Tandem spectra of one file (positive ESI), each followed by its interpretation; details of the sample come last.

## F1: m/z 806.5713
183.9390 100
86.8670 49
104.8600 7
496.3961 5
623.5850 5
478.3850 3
Tentative composition C46H81NO8P+. This ion alone may not settle the call. Eluted at 24.0 min.

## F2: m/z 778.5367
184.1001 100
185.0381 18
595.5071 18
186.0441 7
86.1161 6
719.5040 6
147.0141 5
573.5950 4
Tentative composition C44H77NO8P+. Class: Glycerophospholipids. This scan alone may not settle the call. Eluted at 24.0 min.
Peak assignments: 595.5071 C40H67O3+

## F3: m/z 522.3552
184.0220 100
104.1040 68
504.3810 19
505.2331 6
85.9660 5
Tentative composition C26H53NO7P+. This scan alone may not settle the call. Much of the strong signal is not assigned to this ion. Eluted at 24.0 min.

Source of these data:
Organism: Homo sapiens
Instrument: Orbitrap Eclipse
Run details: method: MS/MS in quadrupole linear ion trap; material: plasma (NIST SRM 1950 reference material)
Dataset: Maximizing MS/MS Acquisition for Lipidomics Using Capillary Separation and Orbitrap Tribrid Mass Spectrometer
Keywords: lipidomics, nanoLC, tribrid instrument
MassIVE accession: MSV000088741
